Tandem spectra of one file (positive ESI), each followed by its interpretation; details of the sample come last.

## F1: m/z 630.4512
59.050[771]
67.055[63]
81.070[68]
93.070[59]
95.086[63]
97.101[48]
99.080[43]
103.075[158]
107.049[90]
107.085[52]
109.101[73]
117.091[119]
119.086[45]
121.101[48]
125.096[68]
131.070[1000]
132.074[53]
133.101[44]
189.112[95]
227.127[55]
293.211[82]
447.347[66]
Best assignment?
By mass alone: 109.101 C8H13+, 107.085 C8H11+, 95.086 C7H11+, 93.070 C7H9+, 81.070 C6H9+, 67.055 C5H7+, 59.050 C3H7O+. Ranked ion formulas (unconfirmed): C41H60NO4+ 0.28. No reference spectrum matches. RT = 4.7 min

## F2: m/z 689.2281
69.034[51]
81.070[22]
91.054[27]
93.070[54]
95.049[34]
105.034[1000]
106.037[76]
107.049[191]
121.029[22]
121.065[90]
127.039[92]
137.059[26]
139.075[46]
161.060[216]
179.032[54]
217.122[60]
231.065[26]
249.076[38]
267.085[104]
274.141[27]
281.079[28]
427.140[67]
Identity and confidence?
Best ion formula, uncertain: C30H41O18+. Confidence 0.59. RT = 4.2 min.
Fragment ions: 69.034 = C4H5O+; 93.070 = C7H9+; 105.034 = C7H5O+; 107.049 = C7H7O+; 121.065 = C8H9O+; 127.039 = C6H7O3+; 139.075 = C8H11O2+; 161.060 = C10H9O2+; 217.122 = C14H17O2+; 267.085 = C13H15O6+

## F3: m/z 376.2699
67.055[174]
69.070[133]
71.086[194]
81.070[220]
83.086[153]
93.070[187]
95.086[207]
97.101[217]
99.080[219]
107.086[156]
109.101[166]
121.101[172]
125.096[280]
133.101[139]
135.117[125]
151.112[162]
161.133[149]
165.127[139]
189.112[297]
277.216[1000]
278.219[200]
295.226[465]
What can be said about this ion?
Ion C19H38NO6+, likely [M+NH4]+ of C19H34O6; structure open. This scan alone may not settle the call. Confidence 0.74. RT = 4.2 min.
Fragment ions: 67.055 = C5H7+; 69.070 = C5H9+; 71.086 = C5H11+; 81.070 = C6H9+; 83.086 = C6H11+; 93.070 = C7H9+; 95.086 = C7H11+; 97.101 = C7H13+; 99.080 = C6H11O+; 107.086 = C8H11+; 109.101 = C8H13+; 121.101 = C9H13+; 125.096 = C8H13O+; 133.101 = C10H13+; 135.117 = C10H15+; 151.112 = C10H15O+; 161.133 = C12H17+; 165.127 = C11H17O+; 189.112 = C9H17O4+; 277.216 = C18H29O2+ (loss of CH9NO4); 295.226 = C18H31O3+ (loss of CH7NO3)

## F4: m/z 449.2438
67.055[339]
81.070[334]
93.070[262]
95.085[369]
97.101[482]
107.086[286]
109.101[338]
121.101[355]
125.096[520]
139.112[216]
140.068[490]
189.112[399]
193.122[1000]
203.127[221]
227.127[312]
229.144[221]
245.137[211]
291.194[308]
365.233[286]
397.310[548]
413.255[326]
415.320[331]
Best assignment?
By mass alone: 121.101 C9H13+, 109.101 C8H13+, 107.086 C8H11+, 97.101 C7H13+, 95.085 C7H11+, 93.070 C7H9+, 81.070 C6H9+, 67.055 C5H7+. No formula scored well. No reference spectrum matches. RT = 4.5 min

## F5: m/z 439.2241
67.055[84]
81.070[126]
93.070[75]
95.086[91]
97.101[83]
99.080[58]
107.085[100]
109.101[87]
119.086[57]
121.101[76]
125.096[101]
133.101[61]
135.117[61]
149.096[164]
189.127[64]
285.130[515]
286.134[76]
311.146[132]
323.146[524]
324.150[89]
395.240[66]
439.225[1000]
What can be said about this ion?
By mass alone: 135.117 C10H15+, 133.101 C10H13+, 121.101 C9H13+, 119.086 C9H11+, 109.101 C8H13+, 107.085 C8H11+, 97.101 C7H13+, 95.086 C7H11+, 93.070 C7H9+, 81.070 C6H9+, 67.055 C5H7+. No formula scored well. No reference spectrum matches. RT = 4.7 min

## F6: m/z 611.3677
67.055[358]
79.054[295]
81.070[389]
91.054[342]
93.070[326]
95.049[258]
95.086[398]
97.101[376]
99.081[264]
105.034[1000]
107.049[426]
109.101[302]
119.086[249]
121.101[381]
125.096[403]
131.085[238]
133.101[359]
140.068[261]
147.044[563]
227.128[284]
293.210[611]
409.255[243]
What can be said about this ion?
By mass alone: 133.101 C10H13+, 131.085 C10H11+, 121.101 C9H13+, 119.086 C9H11+, 109.101 C8H13+, 97.101 C7H13+, 95.086 C7H11+, 93.070 C7H9+, 91.054 C7H7+, 81.070 C6H9+, 79.054 C6H7+, 67.055 C5H7+. Commonly read as 91.054 (benzyl or tropylium), though other structures fit. No formula scored well. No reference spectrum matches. RT = 4.5 min

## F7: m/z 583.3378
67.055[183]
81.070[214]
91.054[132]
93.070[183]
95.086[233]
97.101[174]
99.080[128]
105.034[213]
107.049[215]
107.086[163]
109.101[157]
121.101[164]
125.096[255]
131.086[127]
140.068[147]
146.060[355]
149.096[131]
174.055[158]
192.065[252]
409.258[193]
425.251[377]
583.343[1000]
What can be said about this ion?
By mass alone: 131.086 C10H11+, 121.101 C9H13+, 109.101 C8H13+, 107.086 C8H11+, 97.101 C7H13+, 95.086 C7H11+, 93.070 C7H9+, 91.054 C7H7+, 81.070 C6H9+, 67.055 C5H7+. Commonly read as 91.054 (benzyl or tropylium), though other structures fit. Ranked ion formulas (unconfirmed): C33H47N2O7+ 0.09. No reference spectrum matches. RT = 4.6 min

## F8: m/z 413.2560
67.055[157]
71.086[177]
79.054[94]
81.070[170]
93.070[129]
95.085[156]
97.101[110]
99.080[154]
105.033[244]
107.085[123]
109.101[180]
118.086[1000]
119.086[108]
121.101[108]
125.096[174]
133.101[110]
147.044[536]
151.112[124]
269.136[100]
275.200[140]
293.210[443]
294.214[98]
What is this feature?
By mass alone: 133.101 C10H13+, 121.101 C9H13+, 119.086 C9H11+, 118.086 C5H12NO2+, 109.101 C8H13+, 107.085 C8H11+, 97.101 C7H13+, 95.085 C7H11+, 93.070 C7H9+, 81.070 C6H9+, 79.054 C6H7+, 71.086 C5H11+, 67.055 C5H7+. Ranked ion formulas (unconfirmed): C20H37N4O3S+ 0.09. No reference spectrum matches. RT = 4.2 min

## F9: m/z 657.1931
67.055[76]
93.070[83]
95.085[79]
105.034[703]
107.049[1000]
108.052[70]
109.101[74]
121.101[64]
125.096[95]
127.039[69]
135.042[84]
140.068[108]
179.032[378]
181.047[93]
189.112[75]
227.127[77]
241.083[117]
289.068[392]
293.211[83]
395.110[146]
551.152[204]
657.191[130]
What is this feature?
By mass alone: 121.101 C9H13+, 109.101 C8H13+, 95.085 C7H11+, 93.070 C7H9+, 67.055 C5H7+. No formula scored well. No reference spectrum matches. RT = 4.5 min

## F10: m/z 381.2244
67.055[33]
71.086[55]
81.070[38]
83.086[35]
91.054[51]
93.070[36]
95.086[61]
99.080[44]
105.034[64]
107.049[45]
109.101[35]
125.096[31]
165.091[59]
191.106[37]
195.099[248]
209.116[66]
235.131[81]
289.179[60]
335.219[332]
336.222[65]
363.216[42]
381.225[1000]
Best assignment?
Best ion formula, uncertain: C19H34NaO6+. This ion alone may not settle the call. Confidence 0.63. RT = 4.4 min.
Fragment ions: 67.055 = C5H7+; 71.086 = C5H11+; 81.070 = C6H9+; 83.086 = C6H11+; 91.054 = C7H7+; 93.070 = C7H9+; 95.086 = C7H11+; 99.080 = C6H11O+; 105.034 = C7H5O+; 107.049 = C7H7O+; 109.101 = C8H13+; 125.096 = C8H13O+; 165.091 = C10H13O2+; 191.106 = C12H15O2+; 195.099 = C9H16NaO3+; 235.131 = C12H20NaO3+; 335.219 = C18H32NaO4+ (loss of CH2O2); 363.216 = C19H32NaO5+ (loss of H2O); 381.225 = precursor

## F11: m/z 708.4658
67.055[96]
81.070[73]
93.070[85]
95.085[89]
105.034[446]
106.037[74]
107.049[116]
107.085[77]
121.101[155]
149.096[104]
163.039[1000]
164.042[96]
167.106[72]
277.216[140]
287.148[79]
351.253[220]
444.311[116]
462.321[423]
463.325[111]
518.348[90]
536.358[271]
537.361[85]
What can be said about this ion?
By mass alone: 121.101 C9H13+, 107.085 C8H11+, 95.085 C7H11+, 93.070 C7H9+, 81.070 C6H9+, 67.055 C5H7+. Ranked ion formulas (unconfirmed): C39H66NO10+ 0.26. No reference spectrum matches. RT = 4.3 min

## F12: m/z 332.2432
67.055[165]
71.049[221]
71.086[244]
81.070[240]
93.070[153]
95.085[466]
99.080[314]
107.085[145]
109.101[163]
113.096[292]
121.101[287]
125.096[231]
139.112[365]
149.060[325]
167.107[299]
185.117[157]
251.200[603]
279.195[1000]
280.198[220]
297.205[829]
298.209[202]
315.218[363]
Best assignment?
Tentatively 5-oxoheptadecanedioic acid, O=C(O)CCCCCCCCCCCC(=O)CCCC(=O)O or a related isomer (C17H30O5, [M+NH4]+). Class: Fatty Acyls. Confidence 0.51. RT = 4.6 min.
Possible structures for C17H30O5 [M+NH4]+ (probability): 9-oxoheptadecanedioic acid, O=C(O)CCCCCCCC(=O)CCCCCCCC(=O)O 0.30; 5-oxoheptadecanedioic acid, O=C(O)CCCCCCCCCCCC(=O)CCCC(=O)O 0.04; 6-oxoheptadecanedioic acid, O=C(O)CCCCCCCCCCC(=O)CCCCC(=O)O 0.03; something else 0.63
Fragment ions: 67.055 = C5H7+; 71.049 = C4H7O+; 71.086 = C5H11+; 81.070 = C6H9+; 93.070 = C7H9+; 95.085 = C7H11+; 99.080 = C6H11O+; 107.085 = C8H11+; 109.101 = C8H13+; 113.096 = C7H13O+; 121.101 = C9H13+; 125.096 = C8H13O+; 139.112 = C9H15O+; 149.060 = C9H9O2+; 167.107 = C10H15O2+; 185.117 = C10H17O3+; 251.200 = C16H27O2+ (loss of CH7NO3); 279.195 = C17H27O3+ (loss of 2 H2O + NH3); 297.205 = C17H29O4+ (loss of H2O + NH3); 315.218 = C17H31O5+ (loss of NH3)

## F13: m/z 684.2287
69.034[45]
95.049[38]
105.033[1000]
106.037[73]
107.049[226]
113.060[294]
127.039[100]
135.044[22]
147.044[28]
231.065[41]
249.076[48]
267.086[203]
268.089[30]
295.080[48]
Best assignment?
Ion C34H38NO14+, likely [M+NH4]+ of C34H34O14; structure open. This ion alone may not settle the call. Confidence 0.72. RT = 4.4 min.
Fragment ions: 69.034 = C4H5O+; 105.033 = C7H5O+; 107.049 = C7H7O+; 113.060 = C6H9O2+; 127.039 = C6H7O3+; 231.065 = C13H11O4+; 249.076 = C13H13O5+; 267.086 = C13H15O6+; 295.080 = C14H15O7+

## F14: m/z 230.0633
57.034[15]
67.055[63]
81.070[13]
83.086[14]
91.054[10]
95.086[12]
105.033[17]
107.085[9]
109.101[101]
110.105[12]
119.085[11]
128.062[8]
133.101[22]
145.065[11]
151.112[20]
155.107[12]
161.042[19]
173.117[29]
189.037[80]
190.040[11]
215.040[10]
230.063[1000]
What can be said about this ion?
Best ion formula, uncertain: C13H12NOS+. This spectrum alone may not be enough to confirm it. RT = 4.3 min

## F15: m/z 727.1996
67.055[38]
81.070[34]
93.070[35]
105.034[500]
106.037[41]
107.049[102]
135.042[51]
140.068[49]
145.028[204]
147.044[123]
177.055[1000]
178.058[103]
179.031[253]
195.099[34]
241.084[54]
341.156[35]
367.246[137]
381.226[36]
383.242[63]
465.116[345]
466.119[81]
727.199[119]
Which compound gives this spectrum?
Best ion formula, uncertain: C37H36NaO14+. Confidence 0.72. RT = 4.5 min.
Fragment ions: 105.034 = C7H5O+; 107.049 = C7H7O+; 135.042 = C6H8NaO2+; 145.028 = C9H5O2+; 147.044 = C9H7O2+; 177.055 = C10H9O3+; 179.031 = C7H8NaO4+; 241.084 = C13H14NaO3+; 727.199 = precursor

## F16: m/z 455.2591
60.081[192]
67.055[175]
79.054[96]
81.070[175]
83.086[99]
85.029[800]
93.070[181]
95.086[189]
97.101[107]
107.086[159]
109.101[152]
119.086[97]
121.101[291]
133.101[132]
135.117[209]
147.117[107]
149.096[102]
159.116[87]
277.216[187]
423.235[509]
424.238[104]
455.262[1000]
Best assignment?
Losses from the precursor: CH4O to 423.235. By mass alone: 159.116 C12H15+, 147.117 C11H15+, 135.117 C10H15+, 133.101 C10H13+, 121.101 C9H13+, 119.086 C9H11+, 109.101 C8H13+, 107.086 C8H11+, 97.101 C7H13+, 95.086 C7H11+, 93.070 C7H9+, 85.029 C4H5O2+, 83.086 C6H11+, 81.070 C6H9+, 79.054 C6H7+, 67.055 C5H7+, 60.081 C3H10N+. Commonly read as 85.029 (the acylcarnitine marker), though other structures fit. Ranked ion formulas (unconfirmed): C19H39N2O10+ 0.14. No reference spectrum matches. RT = 4.5 min

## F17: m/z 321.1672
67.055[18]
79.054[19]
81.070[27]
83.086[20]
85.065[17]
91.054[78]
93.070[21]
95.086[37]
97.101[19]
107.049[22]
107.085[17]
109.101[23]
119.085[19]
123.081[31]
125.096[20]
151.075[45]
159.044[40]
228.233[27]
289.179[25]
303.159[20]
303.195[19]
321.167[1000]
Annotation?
Best ion formula, uncertain: C16H26NaO5+. Confidence 0.61. RT = 4.1 min.
Fragment ions: 67.055 = C5H7+; 79.054 = C6H7+; 81.070 = C6H9+; 83.086 = C6H11+; 85.065 = C5H9O+; 91.054 = C7H7+; 93.070 = C7H9+; 95.086 = C7H11+; 97.101 = C7H13+; 107.049 = C7H7O+; 107.085 = C8H11+; 109.101 = C8H13+; 119.085 = C9H11+; 123.081 = C8H11O+; 125.096 = C8H13O+; 151.075 = C9H11O2+; 159.044 = C10H7O2+; 303.159 = C16H24NaO4+ (loss of H2O); 321.167 = precursor

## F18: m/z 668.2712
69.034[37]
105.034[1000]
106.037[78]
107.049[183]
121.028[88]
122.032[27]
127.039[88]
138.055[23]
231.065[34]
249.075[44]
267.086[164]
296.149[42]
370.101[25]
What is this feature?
Best ion formula, uncertain: C36H38N5O8+. Confidence 0.78. RT = 4.3 min.
Fragment ions: 105.034 = C7H5O+; 107.049 = C7H7O+; 121.028 = C7H5O2+; 127.039 = C6H7O3+; 296.149 = C15H22NO5+

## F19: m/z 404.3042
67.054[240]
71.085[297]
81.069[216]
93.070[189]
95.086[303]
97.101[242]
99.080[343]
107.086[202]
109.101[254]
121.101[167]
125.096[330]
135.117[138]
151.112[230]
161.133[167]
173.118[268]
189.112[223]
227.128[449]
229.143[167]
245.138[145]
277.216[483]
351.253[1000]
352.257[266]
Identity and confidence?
By mass alone: 161.133 C12H17+, 135.117 C10H15+, 121.101 C9H13+, 109.101 C8H13+, 107.086 C8H11+, 97.101 C7H13+, 95.086 C7H11+, 93.070 C7H9+, 81.069 C6H9+, 71.085 C5H11+, 67.054 C5H7+. No formula scored well. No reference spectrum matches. RT = 4.3 min

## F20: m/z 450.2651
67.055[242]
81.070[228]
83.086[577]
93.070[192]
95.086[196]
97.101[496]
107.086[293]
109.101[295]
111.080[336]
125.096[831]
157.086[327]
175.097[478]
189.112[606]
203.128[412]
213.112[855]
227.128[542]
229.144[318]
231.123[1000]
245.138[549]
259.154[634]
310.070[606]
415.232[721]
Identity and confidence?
By mass alone: 157.086 C8H13O3+, 109.101 C8H13+, 107.086 C8H11+, 97.101 C7H13+, 95.086 C7H11+, 93.070 C7H9+, 83.086 C6H11+, 81.070 C6H9+, 67.055 C5H7+. No formula scored well. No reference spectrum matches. RT = 4.3 min

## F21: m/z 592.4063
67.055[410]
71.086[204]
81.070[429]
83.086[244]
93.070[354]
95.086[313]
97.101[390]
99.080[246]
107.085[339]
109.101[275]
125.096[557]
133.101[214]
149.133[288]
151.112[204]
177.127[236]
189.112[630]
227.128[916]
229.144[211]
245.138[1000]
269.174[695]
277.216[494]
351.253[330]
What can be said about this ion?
Best ion formula, uncertain: C30H58NO10+. This ion alone may not settle the call. Confidence 0.68. RT = 4.6 min.
Fragment ions: 67.055 = C5H7+; 71.086 = C5H11+; 81.070 = C6H9+; 83.086 = C6H11+; 93.070 = C7H9+; 95.086 = C7H11+; 97.101 = C7H13+; 99.080 = C6H11O+; 107.085 = C8H11+; 109.101 = C8H13+; 125.096 = C8H13O+; 133.101 = C10H13+; 149.133 = C11H17+; 151.112 = C10H15O+; 177.127 = C12H17O+; 189.112 = C9H17O4+; 227.128 = C12H19O4+; 229.144 = C12H21O4+; 245.138 = C12H21O5+; 269.174 = C15H25O4+; 277.216 = C18H29O2+

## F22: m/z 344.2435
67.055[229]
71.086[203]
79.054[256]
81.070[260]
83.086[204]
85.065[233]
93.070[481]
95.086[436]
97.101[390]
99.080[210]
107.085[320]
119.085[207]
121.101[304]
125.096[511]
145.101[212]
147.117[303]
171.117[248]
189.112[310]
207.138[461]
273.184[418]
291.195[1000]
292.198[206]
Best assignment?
Best ion formula, uncertain: C18H34NO5+. This spectrum alone may not be enough to confirm it. Confidence 0.63. RT = 4.2 min.
Fragment ions: 67.055 = C5H7+; 71.086 = C5H11+; 79.054 = C6H7+; 81.070 = C6H9+; 83.086 = C6H11+; 85.065 = C5H9O+; 93.070 = C7H9+; 95.086 = C7H11+; 97.101 = C7H13+; 99.080 = C6H11O+; 107.085 = C8H11+; 119.085 = C9H11+; 121.101 = C9H13+; 125.096 = C8H13O+; 145.101 = C11H13+; 147.117 = C11H15+; 171.117 = C13H15+; 189.112 = C9H17O4+; 273.184 = C18H25O2+ (loss of H9NO3); 291.195 = C18H27O3+ (loss of 2 H2O + NH3)

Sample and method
Organism: Mus musculus
Acquired on: Q Exactive
Preparation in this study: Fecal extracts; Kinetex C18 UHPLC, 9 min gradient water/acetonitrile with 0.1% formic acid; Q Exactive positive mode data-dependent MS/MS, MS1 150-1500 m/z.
Strain: C57BL/6N
Material: feces
Method: C18 UHPLC, Q Exactive, positive mode
Title: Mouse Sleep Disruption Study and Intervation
